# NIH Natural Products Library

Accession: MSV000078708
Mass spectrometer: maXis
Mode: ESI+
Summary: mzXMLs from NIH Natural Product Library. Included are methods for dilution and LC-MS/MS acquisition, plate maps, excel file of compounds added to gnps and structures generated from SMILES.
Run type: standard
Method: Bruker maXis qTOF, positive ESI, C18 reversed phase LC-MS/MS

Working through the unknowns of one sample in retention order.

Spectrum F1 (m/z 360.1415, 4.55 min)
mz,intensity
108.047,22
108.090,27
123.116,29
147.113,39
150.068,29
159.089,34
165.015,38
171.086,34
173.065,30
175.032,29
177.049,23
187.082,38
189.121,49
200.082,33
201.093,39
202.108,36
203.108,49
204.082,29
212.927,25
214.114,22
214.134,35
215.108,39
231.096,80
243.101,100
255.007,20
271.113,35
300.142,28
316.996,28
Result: Tentative formulas, best first: C14H27NNaO6S+ (100% of fragment height). The first would be C14H27NO6S as [M+Na]+. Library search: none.

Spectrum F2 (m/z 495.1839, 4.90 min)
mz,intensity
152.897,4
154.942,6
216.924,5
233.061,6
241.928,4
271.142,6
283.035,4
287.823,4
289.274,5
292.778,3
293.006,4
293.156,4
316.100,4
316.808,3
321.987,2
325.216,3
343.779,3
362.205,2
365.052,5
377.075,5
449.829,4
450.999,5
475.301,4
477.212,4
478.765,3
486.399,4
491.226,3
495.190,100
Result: Ion formula C28H28N2NaO5+; adduct and structure open. This ion alone may not settle the call.

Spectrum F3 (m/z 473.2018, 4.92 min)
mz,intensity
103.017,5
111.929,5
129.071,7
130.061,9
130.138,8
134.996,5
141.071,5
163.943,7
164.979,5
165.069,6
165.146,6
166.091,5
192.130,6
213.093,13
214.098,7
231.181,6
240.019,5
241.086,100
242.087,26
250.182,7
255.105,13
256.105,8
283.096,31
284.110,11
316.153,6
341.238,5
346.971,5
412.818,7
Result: Ion C28H29N2O5+, likely [M+H]+ of C28H28N2O5; structure open. Likely class: Coumarins and derivatives. A better scan would help confirm this.
